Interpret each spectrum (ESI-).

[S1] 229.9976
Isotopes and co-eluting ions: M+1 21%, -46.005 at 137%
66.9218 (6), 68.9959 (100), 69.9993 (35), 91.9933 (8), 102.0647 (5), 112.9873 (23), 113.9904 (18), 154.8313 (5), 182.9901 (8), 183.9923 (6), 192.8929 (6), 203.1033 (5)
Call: Tentative composition C4H3F6O4-. The selected precursor is its M+1 isotope peak. Estimated probability 0.87. Eluted at 4.6 min. Energy setting: 53.

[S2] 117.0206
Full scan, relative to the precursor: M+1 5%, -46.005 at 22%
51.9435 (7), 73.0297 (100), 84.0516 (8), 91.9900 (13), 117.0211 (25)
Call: Tentative composition C5HN4-. This ion alone may not settle the call. Eluted at 4.6 min. Energy setting: 53.

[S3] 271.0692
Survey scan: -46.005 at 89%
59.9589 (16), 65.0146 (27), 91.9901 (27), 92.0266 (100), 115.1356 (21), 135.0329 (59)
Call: Possibly a dimer of the ion at 135.0329. Tentative formulas, best first: C12H10F3N2O2- (77% of fragment height). Eluted at 4.6 min. Energy setting: 53.

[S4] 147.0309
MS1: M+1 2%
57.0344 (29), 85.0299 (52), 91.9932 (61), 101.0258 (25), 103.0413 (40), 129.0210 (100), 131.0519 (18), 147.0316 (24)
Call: Precursor loses H2O to 129.0210, CO2 to 103.0413, CH2O2 to 101.0258. Eluted at 4.6 min. Energy setting: 53.

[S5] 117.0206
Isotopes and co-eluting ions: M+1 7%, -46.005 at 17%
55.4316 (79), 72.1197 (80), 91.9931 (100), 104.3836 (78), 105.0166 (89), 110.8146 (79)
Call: Tentative composition C5HN4-. This ion alone may not settle the call. Some main peaks are unassigned, so the spectrum may be mixed. Eluted at 4.6 min. Energy setting: 53.

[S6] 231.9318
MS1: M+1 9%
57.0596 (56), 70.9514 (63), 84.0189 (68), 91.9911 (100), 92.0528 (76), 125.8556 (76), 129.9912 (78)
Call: Reads as inorganic or metal-containing ion. A better scan would help confirm this. Estimated probability 0.78. Eluted at 4.6 min. Energy setting: 53.

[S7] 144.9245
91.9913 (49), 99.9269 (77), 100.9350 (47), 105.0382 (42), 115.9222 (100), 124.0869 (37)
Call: Reads as inorganic or metal-containing ion. Estimated probability 0.80. Eluted at 4.6 min. Energy setting: 53.

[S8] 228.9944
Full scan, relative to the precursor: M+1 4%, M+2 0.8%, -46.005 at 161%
68.9958 (100, CF3-), 112.9870 (33), 182.9895 (9, C3HF6O2- (loss of CH2O2))
Call: The ion is C4H3F6O4-. Class: Organooxygen compounds. Estimated probability 0.99. Eluted at 4.7 min. Energy setting: 53.

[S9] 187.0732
58.0297 (100, C2H4NO-), 125.0736 (25), 127.0527 (37), 145.0625 (30, C5H9N2O3- (loss of C2H2O)), 187.0735 (27, precursor)
Call: Tentative composition C7H11N2O4-. Class: Carboxylic acids and derivatives. Estimated probability 0.88. The spectrum may be mixed. Eluted at 4.7 min. Energy setting: 53.

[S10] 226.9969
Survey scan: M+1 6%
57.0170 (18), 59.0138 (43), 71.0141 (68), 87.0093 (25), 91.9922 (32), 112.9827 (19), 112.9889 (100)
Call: Reads as magnesium adduct ion (MgC8H8O4Cl-). Estimated probability 0.55. Eluted at 4.7 min. Energy setting: 53.

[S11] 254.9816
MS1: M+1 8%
61.9882 (35), 71.0055 (32), 87.0092 (100, C3H3O3-), 91.9895 (77), 166.8918 (37), 243.0092 (43)
Call: The ion is C6H7O9S-. A better scan would help confirm this. Estimated probability 0.97. Eluted at 4.7 min. Energy setting: 53.

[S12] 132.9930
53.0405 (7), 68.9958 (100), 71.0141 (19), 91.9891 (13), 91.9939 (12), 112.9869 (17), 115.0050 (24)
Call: No confident match or formula. The spectrum may be mixed. Eluted at 4.8 min. Energy setting: 53.

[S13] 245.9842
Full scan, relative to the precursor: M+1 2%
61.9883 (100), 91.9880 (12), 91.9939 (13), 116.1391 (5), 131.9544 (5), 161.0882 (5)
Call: Tentative formulas, best first: C4H9NO7PS- (57% of fragment height). Eluted at 4.8 min. Energy setting: 53.

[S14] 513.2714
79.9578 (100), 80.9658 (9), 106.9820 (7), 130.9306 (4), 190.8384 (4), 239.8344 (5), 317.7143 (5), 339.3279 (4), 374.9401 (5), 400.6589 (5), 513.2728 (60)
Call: C26H42NO7S-; most likely C26H43NO7S as [M-H]-. No structure assigned. Class: Steroids and steroid derivatives. The selected precursor is its M+1 isotope peak. Estimated probability 0.82. Eluted at 4.8 min. Energy setting: 53.

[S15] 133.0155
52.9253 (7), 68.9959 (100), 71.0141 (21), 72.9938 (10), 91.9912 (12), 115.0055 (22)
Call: No confident match or formula. The spectrum may be mixed. Eluted at 4.9 min. Energy setting: 53.

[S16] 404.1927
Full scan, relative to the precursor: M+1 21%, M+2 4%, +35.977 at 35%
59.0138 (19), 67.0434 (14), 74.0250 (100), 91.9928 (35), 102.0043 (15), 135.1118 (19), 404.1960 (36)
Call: Unassigned. Eluted at 4.9 min. Energy setting: 53.

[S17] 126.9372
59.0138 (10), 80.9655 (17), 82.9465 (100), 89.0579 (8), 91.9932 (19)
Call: Precursor loses CO2 to 82.9465. Eluted at 4.9 min. Energy setting: 53.

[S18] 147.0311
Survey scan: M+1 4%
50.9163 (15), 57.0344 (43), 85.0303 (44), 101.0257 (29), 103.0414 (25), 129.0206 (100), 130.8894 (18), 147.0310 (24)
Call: Precursor loses H2O to 129.0206, CO2 to 103.0414, CH2O2 to 101.0257. Eluted at 5.0 min. Energy setting: 53.

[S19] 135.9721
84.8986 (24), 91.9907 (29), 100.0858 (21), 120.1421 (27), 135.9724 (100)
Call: Reads as inorganic or metal-containing ion. A better scan would help confirm this. Estimated probability 0.78. Eluted at 5.0 min. Energy setting: 53.

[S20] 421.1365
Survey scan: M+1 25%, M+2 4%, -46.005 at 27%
59.8908 (16), 63.9927 (18), 91.9909 (58), 240.2623 (23), 255.0899 (100, C13H11N4O2-)
Call: Tentative composition C18H21N4O8-. Estimated probability 0.84. Eluted at 5.0 min. Energy setting: 53.

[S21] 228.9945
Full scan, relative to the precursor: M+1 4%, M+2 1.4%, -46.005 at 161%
68.9959 (100, CF3-), 112.9871 (30), 182.9896 (8, C3HF6O2- (loss of CH2O2))
Call: Tentative composition C4H3F6O4-. Estimated probability 0.84. Eluted at 5.0 min. Energy setting: 53.

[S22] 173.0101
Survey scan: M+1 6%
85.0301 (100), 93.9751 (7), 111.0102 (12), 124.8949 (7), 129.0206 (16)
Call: Precursor loses CO2 to 129.0206. Eluted at 5.1 min. Energy setting: 53.

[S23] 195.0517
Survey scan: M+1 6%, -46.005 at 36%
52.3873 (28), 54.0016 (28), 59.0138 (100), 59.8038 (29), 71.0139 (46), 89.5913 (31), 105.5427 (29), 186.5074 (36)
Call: Tentative composition C6H11O7-. A better scan would help confirm this. Some main peaks are unassigned, so the spectrum may be mixed. Eluted at 5.1 min. Energy setting: 53.

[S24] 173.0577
58.0297 (26, C2H4NO-), 85.0303 (100, C4H5O2- (loss of C2H4N2O2)), 91.9901 (56), 99.8669 (14), 111.0102 (15), 129.0207 (18), 129.9075 (13), 135.8688 (13)
Call: Tentative composition C6H9N2O4-. Estimated probability 0.78. The spectrum may be mixed. Eluted at 5.2 min. Energy setting: 53.

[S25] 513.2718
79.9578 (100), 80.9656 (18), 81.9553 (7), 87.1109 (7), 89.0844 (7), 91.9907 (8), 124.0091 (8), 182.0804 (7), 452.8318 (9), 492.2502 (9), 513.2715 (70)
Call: C26H42NO7S-; most likely C26H43NO7S as [M-H]-. No structure assigned. Class: Steroids and steroid derivatives. The selected precursor is its M+1 isotope peak. Estimated probability 0.93. Eluted at 5.2 min. Energy setting: 53.

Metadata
Mass spectrometer: Thermo Q Exactive Orbitrap
Run type: pooled QC
This injection: chromatography: HILIC; Merck SeQuant ZIC-HILIC (150 x 2.1 mm, 5 µm); material: Duodenum
Study: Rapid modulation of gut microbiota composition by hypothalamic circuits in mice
